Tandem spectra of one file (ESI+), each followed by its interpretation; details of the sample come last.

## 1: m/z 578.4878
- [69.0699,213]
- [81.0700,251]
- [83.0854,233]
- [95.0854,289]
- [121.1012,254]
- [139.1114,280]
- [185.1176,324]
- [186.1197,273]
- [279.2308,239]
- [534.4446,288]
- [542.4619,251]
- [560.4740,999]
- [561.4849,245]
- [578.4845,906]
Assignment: Losses from the precursor: H2O to 560.4740. By mass alone: 139.1114 C9H15O+, 121.1012 C9H13+, 95.0854 C7H11+, 83.0854 C6H11+, 81.0700 C6H9+, 69.0699 C5H9+.

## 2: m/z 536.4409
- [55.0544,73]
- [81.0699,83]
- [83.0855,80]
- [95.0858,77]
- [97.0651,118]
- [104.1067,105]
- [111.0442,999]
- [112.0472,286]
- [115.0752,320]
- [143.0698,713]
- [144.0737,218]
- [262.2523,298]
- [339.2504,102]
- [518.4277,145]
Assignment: Losses from the precursor: H2O to 518.4277. By mass alone: 143.0698 C7H11O3+, 115.0752 C6H11O2+, 111.0442 C6H7O2+, 104.1067 C5H14NO+, 97.0651 C6H9O+, 95.0858 C7H11+, 83.0855 C6H11+, 81.0699 C6H9+, 55.0544 C4H7+. Ranked ion formulas (unconfirmed): C31H58N3O4+ 0.13.

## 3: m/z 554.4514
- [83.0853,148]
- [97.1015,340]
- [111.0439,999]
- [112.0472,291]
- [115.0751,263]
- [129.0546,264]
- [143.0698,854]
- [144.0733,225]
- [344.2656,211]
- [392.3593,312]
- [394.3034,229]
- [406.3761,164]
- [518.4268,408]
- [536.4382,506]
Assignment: Losses from the precursor: H2O to 536.4382. By mass alone: 143.0698 C7H11O3+, 129.0546 C6H9O3+, 115.0751 C6H11O2+, 111.0439 C6H7O2+, 97.1015 C7H13+, 83.0853 C6H11+.

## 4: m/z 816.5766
- [184.0733,855] C5H15NO4P+
- [185.0768,28]
- [676.4515,26]
- [716.4830,33]
- [780.5493,31]
- [798.5601,99] C44H81NO9P+
- [816.5735,999] C44H83NO10P+ (precursor)
Assignment: Tentative composition C44H83NO10P+. The call may need more than this one scan. Confidence 0.69.

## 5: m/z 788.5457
- [86.0962,23]
- [125.0004,15]
- [184.0731,711] C5H15NO4P+
- [185.0761,16]
- [742.4342,48]
- [788.5427,999] C42H79NO10P+ (precursor)
Assignment: Probably PS 36:2, C42H78NO10P, as [M+H]+. Confidence 0.84.

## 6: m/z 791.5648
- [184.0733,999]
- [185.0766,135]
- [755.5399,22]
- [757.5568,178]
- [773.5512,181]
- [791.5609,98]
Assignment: Probably PC 34:2;O2, C42H80NO10P, as [M+H]+. What was isolated is the M+1 isotope of that ion. Confidence 0.83.

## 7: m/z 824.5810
- [86.0959,26]
- [184.0730,999] C5H15NO4P+
- [185.0756,54]
- [806.5658,939] C46H81NO8P+
- [807.5707,135]
- [824.5758,134] C46H83NO9P+ (precursor)
Assignment: Probably PC 38:5;O, C46H82NO9P, as [M+H]+. Confidence 0.88.

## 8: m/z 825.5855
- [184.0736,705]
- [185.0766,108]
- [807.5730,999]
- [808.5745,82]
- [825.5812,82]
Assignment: Probably PC 38:5;O, C46H82NO9P, as [M+H]+. What was isolated is the M+1 isotope of that ion. Confidence 0.79.

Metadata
Species: Homo sapiens
MS platform: 6545 Q-TOF LC/MS
Dose: 10 uL injection
Project: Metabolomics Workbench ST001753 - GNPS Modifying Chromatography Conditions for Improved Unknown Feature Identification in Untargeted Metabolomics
Keywords: GNPS
MassIVE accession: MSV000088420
